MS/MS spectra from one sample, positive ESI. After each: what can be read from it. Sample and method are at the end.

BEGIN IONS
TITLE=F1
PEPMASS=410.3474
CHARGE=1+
57.0704 20 C4H9+
71.0859 16 C5H11+
85.1013 16 C6H13+
89.0598 100
133.0860 60
151.0970 6 C6H15O4+
177.1122 10
195.1225 3
239.1491 38 C10H23O6+
256.9302 9
393.3216 14 C21H45O6+ (NH3 lost)
END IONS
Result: [M+NH4]+ of C21H44O6; a weak lead is 2-[2-[2-[2-(2-undecoxyethoxy)ethoxy]ethoxy]ethoxy]ethanol, CCCCCCCCCCCOCCOCCOCCOCCOCCO or something close to it. Eluted at 279 s.
Chance of each structure for C21H44O6 [M+NH4]+: 57% 2-[2-[2-[2-(2-undecoxyethoxy)ethoxy]ethoxy]ethoxy]ethanol, CCCCCCCCCCCOCCOCCOCCOCCOCCO | 6% CC(C)CCCCCCCCOCCOCCOCCOCCOCCO | 5% CCCCCCCC(C)CCOCCOCCOCCOCCOCCO | 5% CCC(C)CCCCCCCOCCOCCOCCOCCOCCO | 27% not listed

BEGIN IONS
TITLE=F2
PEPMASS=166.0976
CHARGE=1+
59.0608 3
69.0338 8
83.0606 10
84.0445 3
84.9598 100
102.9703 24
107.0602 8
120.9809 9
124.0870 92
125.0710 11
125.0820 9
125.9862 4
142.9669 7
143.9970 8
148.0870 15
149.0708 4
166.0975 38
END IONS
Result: Best ion formula, uncertain: C8H12N3O+. Eluted at 267 s.

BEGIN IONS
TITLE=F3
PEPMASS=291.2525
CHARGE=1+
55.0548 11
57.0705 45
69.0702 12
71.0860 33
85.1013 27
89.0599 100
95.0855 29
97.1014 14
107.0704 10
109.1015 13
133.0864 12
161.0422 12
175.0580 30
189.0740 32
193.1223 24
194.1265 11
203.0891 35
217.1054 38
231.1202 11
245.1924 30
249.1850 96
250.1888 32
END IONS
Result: [M+H]+ of C16H34O4; a weak lead is 2-[2-(2-decoxyethoxy)ethoxy]ethanol, CCCCCCCCCCOCCOCCOCCO or something close to it. Eluted at 265 s.

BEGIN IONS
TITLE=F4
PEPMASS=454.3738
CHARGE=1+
57.0704 17 C4H9+
71.0859 16 C5H11+
85.1013 15 C6H13+
89.0598 100 C4H9O2+
133.0860 52 C6H13O3+
177.1125 14 C8H17O4+
239.1493 3
283.1749 25 C12H27O7+
437.3479 7 C23H49O7+ (NH3 lost)
447.3480 3
END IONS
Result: [M+NH4]+ of C23H48O7; a weak lead is CCCCCCCCCCCOCCOCCOCCOCCOCCOCCO or something close to it. Eluted at 279 s.
Chance of each structure for C23H48O7 [M+NH4]+: 67% CCCCCCCCCCCOCCOCCOCCOCCOCCOCCO | 33% not listed

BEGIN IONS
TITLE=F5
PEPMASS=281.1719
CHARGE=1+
55.0548 20 C4H7+
57.0704 27 C4H9+
67.0546 27 C5H7+
69.0702 42 C5H9+
81.0700 54 C6H9+
83.0858 34 C6H11+
93.0699 17 C7H9+
95.0856 51 C7H11+
97.1011 22 C7H13+
105.0700 12 C8H9+
107.0858 14 C8H11+
109.1012 43 C8H13+
121.1014 16 C9H13+
123.1165 19 C9H15+
133.1014 18 C10H13+
147.1170 14 C11H15+
161.1324 14 C12H17+
168.0294 13
245.2267 22
263.2370 32
264.2408 12
281.1713 100 C14H26NaO4+ precursor
END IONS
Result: Best ion formula, uncertain: C14H26NaO4+. Eluted at 276 s.

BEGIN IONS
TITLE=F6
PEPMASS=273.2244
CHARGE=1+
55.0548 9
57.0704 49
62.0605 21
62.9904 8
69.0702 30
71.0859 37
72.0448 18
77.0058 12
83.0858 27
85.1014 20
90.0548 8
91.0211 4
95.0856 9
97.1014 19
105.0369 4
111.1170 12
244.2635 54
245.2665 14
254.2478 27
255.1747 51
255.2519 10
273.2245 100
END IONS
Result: Low-mass fragments fit 111.1170 C8H15+, 97.1014 C7H13+, 85.1014 C6H13+, 83.0858 C6H11+, 72.0448 C3H6NO+, 71.0859 C5H11+, 69.0702 C5H9+, 62.0605 C2H8NO+, 57.0704 C4H9+, 55.0548 C4H7+. Eluted at 278 s.

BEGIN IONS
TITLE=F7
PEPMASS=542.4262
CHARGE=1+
57.0705 18 C4H9+
71.0860 16 C5H11+
73.0653 5 C4H9O+
80.9482 5
85.1013 19 C6H13+
89.0599 100 C4H9O2+
133.0861 51 C6H13O3+
156.0879 3
177.1124 15 C8H17O4+
233.1913 3
258.0852 3
301.1424 4
371.2282 5 C16H35O9+
END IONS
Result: [M+NH4]+ of C27H56O9; a weak lead is CCCCCCCCCCCOCCOCCOCCOCCOCCOCCOCCOCCO or something close to it. Eluted at 280 s.
Chance of each structure for C27H56O9 [M+NH4]+: 60% CCCCCCCCCCCOCCOCCOCCOCCOCCOCCOCCOCCO | 40% not listed

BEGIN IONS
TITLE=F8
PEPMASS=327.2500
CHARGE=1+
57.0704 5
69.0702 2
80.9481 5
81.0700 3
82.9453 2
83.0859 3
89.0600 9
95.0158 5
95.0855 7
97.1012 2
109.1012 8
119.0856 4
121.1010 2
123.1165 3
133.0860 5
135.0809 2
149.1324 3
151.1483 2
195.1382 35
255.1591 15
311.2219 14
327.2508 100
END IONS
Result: Ion formula C17H36NaO4+; adduct and structure open. This ion alone may not settle the call. Eluted at 281 s.

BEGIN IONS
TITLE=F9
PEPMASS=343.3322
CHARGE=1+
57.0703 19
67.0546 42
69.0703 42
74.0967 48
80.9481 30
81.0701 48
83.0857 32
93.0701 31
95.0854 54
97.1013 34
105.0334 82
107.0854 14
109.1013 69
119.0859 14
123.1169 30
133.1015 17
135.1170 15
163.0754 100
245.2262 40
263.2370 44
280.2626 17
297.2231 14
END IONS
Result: Low-mass fragments fit 135.1170 C10H15+, 133.1015 C10H13+, 123.1169 C9H15+, 119.0859 C9H11+, 109.1013 C8H13+, 107.0854 C8H11+, 97.1013 C7H13+, 95.0854 C7H11+, 93.0701 C7H9+, 83.0857 C6H11+, 81.0701 C6H9+, 74.0967 C4H12N+, 69.0703 C5H9+, 67.0546 C5H7+, 57.0703 C4H9+. Eluted at 276 s.

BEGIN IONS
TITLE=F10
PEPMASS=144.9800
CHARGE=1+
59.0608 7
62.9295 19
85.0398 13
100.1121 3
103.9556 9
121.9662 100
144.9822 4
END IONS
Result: Unassigned. Eluted at 271 s.

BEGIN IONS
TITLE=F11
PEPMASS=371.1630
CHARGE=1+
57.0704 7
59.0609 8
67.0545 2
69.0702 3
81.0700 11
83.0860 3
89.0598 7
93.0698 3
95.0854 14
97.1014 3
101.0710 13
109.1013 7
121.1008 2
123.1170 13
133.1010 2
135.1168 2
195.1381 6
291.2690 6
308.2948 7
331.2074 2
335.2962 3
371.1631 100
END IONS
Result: Low-mass fragments fit 135.1168 C10H15+, 133.1010 C10H13+, 123.1170 C9H15+, 121.1008 C9H13+, 109.1013 C8H13+, 101.0710 C4H9N2O+, 97.1014 C7H13+, 95.0854 C7H11+, 93.0698 C7H9+, 89.0598 C4H9O2+, 83.0860 C6H11+, 81.0700 C6H9+, 69.0702 C5H9+, 67.0545 C5H7+, 59.0609 C2H7N2+, 57.0704 C4H9+. Ranked ion formulas (unconfirmed): C17H27N2O5S+ 0.13. Eluted at 270 s.

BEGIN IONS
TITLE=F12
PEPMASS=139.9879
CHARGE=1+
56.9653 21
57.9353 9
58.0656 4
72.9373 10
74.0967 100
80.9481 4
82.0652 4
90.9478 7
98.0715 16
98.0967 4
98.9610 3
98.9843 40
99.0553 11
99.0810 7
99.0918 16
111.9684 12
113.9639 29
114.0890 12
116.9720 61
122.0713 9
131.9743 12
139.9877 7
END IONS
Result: Reads as inorganic or metal-containing ion. This scan alone may not settle the call. Eluted at 277 s.

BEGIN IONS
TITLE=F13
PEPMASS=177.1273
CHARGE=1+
58.0656 15
81.0700 17 C6H9+ (C6H8O lost)
83.0856 6 C6H11+ (C6H6O lost)
88.0216 17
91.0543 22 C7H7+ (C5H10O lost)
93.0700 16 C7H9+ (C5H8O lost)
95.0857 33 C7H11+ (C5H6O lost)
107.0856 44 C8H11+ (C4H6O lost)
109.0647 6 C7H9O+ (C5H8 lost)
118.0863 19
119.0493 37 C8H7O+ (C4H10 lost)
119.0857 7 C9H11+ (C3H6O lost)
121.0651 8 C8H9O+ (C4H8 lost)
121.1011 73 C9H13+ (C3H4O lost)
135.0812 37 C9H11O+ (C3H6 lost)
135.1169 16 C10H15+ (C2H2O lost)
135.9269 6
137.0963 22 C9H13O+ (C3H4 lost)
149.0233 19
149.0962 42 C10H13O+ (C2H4 lost)
153.9367 8
177.1270 100 C12H17O+ precursor
END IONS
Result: Likely formula C12H16O ([M+H]+, ion C12H17O+). Eluted at 273 s.

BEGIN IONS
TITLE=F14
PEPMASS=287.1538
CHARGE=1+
180.0809 100 C13H10N+
181.0887 65 C13H11N+•
182.0922 4
195.0918 4
287.1540 17 C20H19N2+ precursor
END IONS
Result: Likely formula C20H18N2 ([M+H]+, ion C20H19N2+). Eluted at 281 s.

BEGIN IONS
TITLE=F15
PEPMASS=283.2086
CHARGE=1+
57.0704 4 C4H9+
67.0545 2 C5H7+
69.0701 7 C5H9+
81.0700 10 C6H9+
83.0857 5 C6H11+
89.0598 8
93.0700 2 C7H9+
95.0854 12 C7H11+
97.1014 4 C7H13+
107.0856 5 C8H11+
109.1012 12 C8H13+
111.1169 2 C8H15+
121.1012 5 C9H13+
123.1170 11 C9H15+
133.0860 6
135.1171 6 C10H15+
137.1325 6 C10H17+
149.1327 7 C11H17+
163.1483 4 C12H19+
177.1636 3 C13H21+
233.2258 6 C17H29+ (H2OS lost)
283.2089 100 C17H31OS+ precursor
END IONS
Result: Best ion formula, uncertain: C17H31OS+. Eluted at 268 s.

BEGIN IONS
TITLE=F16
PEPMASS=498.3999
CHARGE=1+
57.0704 21 C4H9+
71.0859 20 C5H11+
73.0650 3
85.1013 17 C6H13+
87.0441 5 C4H7O2+
89.0598 100 C4H9O2+
99.1169 4
133.0861 54 C6H13O3+
177.1123 15 C8H17O4+
243.2318 4 C15H31O2+
287.2586 3
327.2016 13 C14H31O8+
447.3459 3
481.3755 8 C25H53O8+ (NH3 lost)
END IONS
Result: [M+NH4]+ of C25H52O8; a weak lead is CCCCCCCCCCCOCCOCCOCCOCCOCCOCCOCCO or something close to it. Eluted at 279 s.
Chance of each structure for C25H52O8 [M+NH4]+: 54% CCCCCCCCCCCOCCOCCOCCOCCOCCOCCOCCO | 46% not listed

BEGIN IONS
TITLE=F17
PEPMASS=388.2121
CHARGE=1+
57.0703 7 C4H9+
59.0609 12
60.9586 4
89.0596 11
95.0852 6 C7H11+
105.0333 20 C7H5O+
163.0754 100 C10H11O2+
164.0794 5
195.8298 5
END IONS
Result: Best ion formula, uncertain: C22H30NO5+. Eluted at 272 s.

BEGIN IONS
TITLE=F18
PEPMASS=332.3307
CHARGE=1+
57.0704 2 C4H9+
58.0656 21 C3H8N+
67.0544 2 C5H7+
80.9478 4
81.0699 8 C6H9+
91.0543 53 C7H7+
93.0698 2 C7H9+
95.0855 7 C7H11+
107.0858 4 C8H11+
119.0856 4 C9H11+
121.1011 9 C9H13+
123.1163 3 C9H15+
133.1014 3 C10H13+
135.1168 9 C10H15+
149.0600 3
149.1327 7 C11H17+
163.1486 3 C12H19+
240.2684 30 C16H34N+ (C7H8 lost)
277.1411 2
291.2296 19
315.2680 10
332.3307 100 C23H42N+ precursor
END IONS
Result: [M]+ of C23H42N; probably Benzyl-dimethyl-tetradecylammonium, CCCCCCCCCCCCCC[N+](C)(C)Cc1ccccc1 or a near isomer. Eluted at 277 s.
Chance of each structure for C23H42N [M]+: 89% Benzyl-dimethyl-tetradecylammonium, CCCCCCCCCCCCCC[N+](C)(C)Cc1ccccc1 | 11% not listed

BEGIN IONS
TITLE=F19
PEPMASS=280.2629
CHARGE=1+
55.0548 9 C4H7+
57.0704 13 C4H9+
67.0545 15 C5H7+
69.0702 19 C5H9+
71.0859 9 C5H11+
81.0701 26 C6H9+
83.0856 16 C6H11+
93.0699 8 C7H9+
95.0857 31 C7H11+
97.1012 17 C7H13+
109.1012 21 C8H13+
119.0857 8 C9H11+
121.1014 12 C9H13+
123.1171 10 C9H15+
133.1010 8 C10H13+
147.1169 9 C11H15+
161.1329 8
168.0293 100
224.0920 54
245.2259 20 C18H29+ (H2O + NH3 lost)
263.2369 16 C18H31O+ (NH3 lost)
280.2629 11 C18H34NO+ precursor
END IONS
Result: Ion formula C18H34NO+; adduct and structure open. Eluted at 275 s.

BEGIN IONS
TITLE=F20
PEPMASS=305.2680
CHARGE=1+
57.0704 39 C4H9+
58.0656 6
59.0497 5 C3H7O+
71.0858 27 C5H11+
80.9479 5
83.0856 5 C6H11+
85.1013 20 C6H13+
89.0598 100
90.9767 5
91.0543 17 C7H7+
107.0701 5 C4H11O3+
133.0858 13
151.0966 29 C6H15O4+
175.0580 4
189.0720 3
203.0892 5
212.2370 8
231.1207 4
END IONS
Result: [M+H]+ of C17H36O4; a weak lead is 2-[2-(2-undecoxyethoxy)ethoxy]ethanol, CCCCCCCCCCCOCCOCCOCCO or something close to it. Likely class: Organooxygen compounds. Eluted at 281 s.
Chance of each structure for C17H36O4 [M+H]+: 69% 2-[2-(2-undecoxyethoxy)ethoxy]ethanol, CCCCCCCCCCCOCCOCCOCCO | 4% 2-[2-[2-(2-methyldecoxy)ethoxy]ethoxy]ethanol, CCCCCCCCC(C)COCCOCCOCCO | 27% not listed

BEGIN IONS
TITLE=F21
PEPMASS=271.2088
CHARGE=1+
55.0547 7 C4H7+
57.0704 12 C4H9+
67.0545 7 C5H7+
69.0702 24 C5H9+
71.0859 10 C5H11+
77.0059 8 C2H5OS+
81.0700 19 C6H9+
83.0857 21 C6H11+
85.1013 23 C6H13+
95.0856 28 C7H11+
97.1013 20 C7H13+
99.0807 6 C6H11O+
107.0857 6 C8H11+
109.1012 24 C8H13+
111.1170 13 C8H15+
113.0962 22 C7H13O+
121.1013 6 C9H13+
123.1170 16 C9H15+
137.1325 10 C10H17+
151.1485 8 C11H19+
217.1954 10 C16H25+ (H6OS lost)
271.2083 100 C16H31OS+ precursor
END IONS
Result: Likely formula C16H30OS ([M+H]+, ion C16H31OS+). This scan alone may not settle the call. Eluted at 266 s.

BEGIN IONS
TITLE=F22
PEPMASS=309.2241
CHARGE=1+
57.0703 2 C4H9+
67.0546 3 C5H7+
69.0702 3 C5H9+
81.0701 8 C6H9+
83.0855 2 C6H11+
93.0698 2 C7H9+
95.0856 10 C7H11+
97.1010 3 C7H13+
107.0856 2 C8H11+
109.1013 12 C8H13+
121.1013 2 C9H13+
123.1168 12 C9H15+
135.1169 5 C10H15+
137.1326 3 C10H17+
149.1326 5 C11H17+
163.1485 3 C12H19+
173.1000 3 C9H17OS+
177.1638 3 C13H21+
199.1150 2 C11H19OS+
221.1537 2
259.2414 4 C19H31+ (H2OS lost)
309.2242 100 C19H33OS+ precursor
END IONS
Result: Best ion formula, uncertain: C19H33OS+. This scan alone may not settle the call. Eluted at 279 s.

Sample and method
Source given for the study: environmental samples
MS platform: Q Exactive
Preparation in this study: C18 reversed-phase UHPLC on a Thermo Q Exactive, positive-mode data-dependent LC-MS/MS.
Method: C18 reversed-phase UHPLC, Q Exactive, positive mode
Study: EMP 500 Metabolomics
Keywords: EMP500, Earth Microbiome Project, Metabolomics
